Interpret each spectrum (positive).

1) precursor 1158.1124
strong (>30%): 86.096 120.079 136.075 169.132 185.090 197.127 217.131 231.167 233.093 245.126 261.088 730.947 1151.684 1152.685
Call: Low-mass fragments fit 86.096 C5H12N+. RT = 4.9 min

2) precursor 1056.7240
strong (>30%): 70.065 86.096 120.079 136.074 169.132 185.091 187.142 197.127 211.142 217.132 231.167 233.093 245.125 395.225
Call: Low-mass fragments fit 86.096 C5H12N+, 70.065 C4H8N+. RT = 4.9 min

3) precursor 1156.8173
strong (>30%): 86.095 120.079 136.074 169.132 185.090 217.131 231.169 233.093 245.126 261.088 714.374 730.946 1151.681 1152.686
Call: Low-mass fragments fit 86.095 C5H12N+. RT = 5.0 min

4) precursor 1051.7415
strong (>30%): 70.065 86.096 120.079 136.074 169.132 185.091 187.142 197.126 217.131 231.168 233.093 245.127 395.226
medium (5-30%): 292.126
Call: Low-mass fragments fit 86.096 C5H12N+, 70.065 C4H8N+. RT = 5.0 min

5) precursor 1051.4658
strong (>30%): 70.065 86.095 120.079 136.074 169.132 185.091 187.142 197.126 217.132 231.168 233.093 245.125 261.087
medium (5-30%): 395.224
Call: Low-mass fragments fit 86.095 C5H12N+, 70.065 C4H8N+. RT = 5.0 min

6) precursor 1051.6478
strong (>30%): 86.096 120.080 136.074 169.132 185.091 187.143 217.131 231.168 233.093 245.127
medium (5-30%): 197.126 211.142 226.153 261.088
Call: Low-mass fragments fit 86.096 C5H12N+. RT = 5.0 min

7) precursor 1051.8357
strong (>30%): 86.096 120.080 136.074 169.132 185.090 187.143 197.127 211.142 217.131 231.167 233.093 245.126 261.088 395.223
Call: Low-mass fragments fit 86.096 C5H12N+. RT = 5.1 min

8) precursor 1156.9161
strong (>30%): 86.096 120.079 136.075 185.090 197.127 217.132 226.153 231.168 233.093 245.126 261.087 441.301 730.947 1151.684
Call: Low-mass fragments fit 86.096 C5H12N+. RT = 5.1 min

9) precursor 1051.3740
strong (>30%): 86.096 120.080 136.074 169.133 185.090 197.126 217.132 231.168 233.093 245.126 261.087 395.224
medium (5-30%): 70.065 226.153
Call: Low-mass fragments fit 86.096 C5H12N+, 70.065 C4H8N+. RT = 5.1 min

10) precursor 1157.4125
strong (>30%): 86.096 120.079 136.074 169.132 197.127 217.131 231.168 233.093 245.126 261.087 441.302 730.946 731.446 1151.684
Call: Low-mass fragments fit 86.096 C5H12N+. RT = 5.1 min

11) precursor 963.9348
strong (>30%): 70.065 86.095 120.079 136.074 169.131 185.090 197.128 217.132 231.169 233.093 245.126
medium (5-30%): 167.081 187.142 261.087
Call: Low-mass fragments fit 86.095 C5H12N+, 70.065 C4H8N+. RT = 5.1 min

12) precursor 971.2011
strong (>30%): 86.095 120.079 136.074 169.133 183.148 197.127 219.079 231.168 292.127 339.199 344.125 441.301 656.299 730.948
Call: Low-mass fragments fit 86.095 C5H12N+. RT = 5.1 min

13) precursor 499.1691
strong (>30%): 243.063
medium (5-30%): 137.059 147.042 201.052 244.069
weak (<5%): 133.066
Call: Formula candidates: C23H32O10P+ (100% of fragment height). RT = 5.5 min

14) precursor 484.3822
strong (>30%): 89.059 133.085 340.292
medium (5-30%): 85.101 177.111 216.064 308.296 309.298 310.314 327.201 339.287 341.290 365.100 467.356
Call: Low-mass fragments fit 89.059 C4H9O2+, 85.101 C6H13+. RT = 6.7 min

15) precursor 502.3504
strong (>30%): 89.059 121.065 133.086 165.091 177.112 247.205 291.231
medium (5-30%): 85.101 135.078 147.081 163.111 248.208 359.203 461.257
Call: Low-mass fragments fit 89.059 C4H9O2+, 85.101 C6H13+. RT = 7.1 min

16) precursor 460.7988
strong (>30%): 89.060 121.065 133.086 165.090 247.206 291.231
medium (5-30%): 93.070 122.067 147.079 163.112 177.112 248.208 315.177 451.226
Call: Low-mass fragments fit 93.070 C7H9+, 89.060 C4H9O2+. RT = 7.2 min

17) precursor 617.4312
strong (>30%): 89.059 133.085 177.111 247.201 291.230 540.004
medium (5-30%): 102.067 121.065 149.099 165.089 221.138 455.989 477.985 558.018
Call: Low-mass fragments fit 89.059 C4H9O2+. RT = 7.3 min

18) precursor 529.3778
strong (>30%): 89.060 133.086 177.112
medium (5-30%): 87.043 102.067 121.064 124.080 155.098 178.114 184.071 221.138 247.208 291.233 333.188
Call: Tentative composition C29H53O8+. This ion alone may not settle the call. RT = 7.3 min.
Annotated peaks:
- m/z 87.043 C4H7O2+
- m/z 121.064 C8H9O+
- m/z 291.233 C19H31O2+
- m/z 333.188 C16H29O7+

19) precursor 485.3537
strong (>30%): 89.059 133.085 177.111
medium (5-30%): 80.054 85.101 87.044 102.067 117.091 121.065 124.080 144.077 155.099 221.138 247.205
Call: Low-mass fragments fit 89.059 C4H9O2+, 87.044 C4H7O2+, 85.101 C6H13+. RT = 7.3 min

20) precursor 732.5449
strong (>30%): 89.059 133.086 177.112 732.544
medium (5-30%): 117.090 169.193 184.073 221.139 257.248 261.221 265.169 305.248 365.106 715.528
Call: Ion C36H78NO13+, likely [M+NH4]+ of C36H74O13; structure open. RT = 7.4 min.
Possible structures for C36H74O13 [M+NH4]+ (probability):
- CCCCCCCCCCCCOCCOCCOCCOCCOCCOCCOCCOCCOCCOCCOCCOCCO: 0.48
- CCCCCCCCCCCCC(O)COCCOCCOCCOCCOCCOCCOCCOCCOCCOCCOCCO: 0.04
- CCCCCCCOCCOCCOCCOCCOCCOCCOCCOCCOCCOCCOCCOCCOCCCCC: 0.03
- CCCCCCCCOCCOCCOCCOCCOCCOCCOCCOCCOCCOCCOCCOCCOCCCC: 0.03
- not listed: 0.42
Annotated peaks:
- m/z 89.059 C4H9O2+
- m/z 117.090 C6H13O2+
- m/z 133.086 C6H13O3+
- m/z 169.193 C12H25+
- m/z 177.112 C8H17O4+
- m/z 221.139 C10H21O5+
- m/z 257.248 C16H33O2+
- m/z 261.221 C18H29O+
- m/z 305.248 C20H33O2+
- m/z 732.544 C36H78NO13+ precursor

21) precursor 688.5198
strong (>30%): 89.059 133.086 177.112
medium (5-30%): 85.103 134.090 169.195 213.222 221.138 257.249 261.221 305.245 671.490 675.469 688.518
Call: Tentatively CCCCCCCCCCCCOCCOCCOCCOCCOCCOCCOCCOCCOCCOCCOCCO or a related isomer (C34H70O12, [M+NH4]+). RT = 7.4 min.
Possible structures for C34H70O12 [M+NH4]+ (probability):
- CCCCCCCCCCCCOCCOCCOCCOCCOCCOCCOCCOCCOCCOCCOCCO: 0.41
- not listed: 0.59
Annotated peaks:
- m/z 85.103 C6H13+
- m/z 89.059 C4H9O2+
- m/z 133.086 C6H13O3+
- m/z 169.195 C12H25+
- m/z 177.112 C8H17O4+
- m/z 213.222 C14H29O+
- m/z 221.138 C10H21O5+
- m/z 257.249 C16H33O2+
- m/z 261.221 C18H29O+
- m/z 305.245 C20H33O2+
- m/z 671.490 C34H71O12+
- m/z 688.518 C34H74NO12+ precursor

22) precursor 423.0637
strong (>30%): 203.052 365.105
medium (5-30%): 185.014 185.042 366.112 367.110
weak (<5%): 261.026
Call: Formula candidates: C14H21ClNaO11+ (80% of fragment height). RT = 7.6 min

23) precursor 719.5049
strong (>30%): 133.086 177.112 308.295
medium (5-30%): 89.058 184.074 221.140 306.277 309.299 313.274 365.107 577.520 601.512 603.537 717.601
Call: Low-mass fragments fit 89.058 C4H9O2+. RT = 7.8 min

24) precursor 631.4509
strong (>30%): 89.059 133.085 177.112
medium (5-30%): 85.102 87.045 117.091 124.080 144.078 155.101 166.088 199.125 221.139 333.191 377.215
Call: Low-mass fragments fit 89.059 C4H9O2+, 87.045 C4H7O2+, 85.102 C6H13+. RT = 7.9 min

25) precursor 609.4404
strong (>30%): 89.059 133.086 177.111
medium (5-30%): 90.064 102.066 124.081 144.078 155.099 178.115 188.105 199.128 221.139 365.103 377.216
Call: Low-mass fragments fit 89.059 C4H9O2+. RT = 7.9 min

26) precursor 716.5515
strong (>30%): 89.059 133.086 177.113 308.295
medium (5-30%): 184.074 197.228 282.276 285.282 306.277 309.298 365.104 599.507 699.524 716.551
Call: Tentative composition C36H78NO12+. RT = 8.1 min.
Annotated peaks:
- m/z 89.059 C4H9O2+
- m/z 133.086 C6H13O3+
- m/z 177.113 C8H17O4+
- m/z 184.074 C12H10NO+
- m/z 197.228 C14H29+
- m/z 282.276 C18H36NO+
- m/z 306.277 C20H36NO+
- m/z 308.295 C20H38NO+
- m/z 699.524 C36H75O12+
- m/z 716.551 C36H78NO12+ precursor

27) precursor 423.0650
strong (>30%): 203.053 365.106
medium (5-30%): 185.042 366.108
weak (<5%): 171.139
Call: Formula candidates: C14H21ClNaO11+ (87% of fragment height). RT = 8.3 min

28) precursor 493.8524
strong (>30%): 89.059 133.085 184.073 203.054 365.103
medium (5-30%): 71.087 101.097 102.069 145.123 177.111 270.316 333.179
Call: Low-mass fragments fit 101.097 C6H13O+, 89.059 C4H9O2+, 71.087 C5H11+. RT = 8.5 min

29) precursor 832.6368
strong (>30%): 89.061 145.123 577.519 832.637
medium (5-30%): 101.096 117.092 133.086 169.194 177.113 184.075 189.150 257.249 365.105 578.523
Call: Low-mass fragments fit 169.194 C12H25+, 89.061 C4H9O2+. RT = 8.6 min

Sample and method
Source given for the study: food metagenome
Acquired on: maXis
Preparation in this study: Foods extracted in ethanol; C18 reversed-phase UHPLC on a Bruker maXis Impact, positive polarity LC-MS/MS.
This injection: material: food; method: C18 RP-UHPLC, positive mode, maXis Impact; dose: 1x dilution; extract: ethanol
Dataset: FOOD Project - Plate 1
Accession: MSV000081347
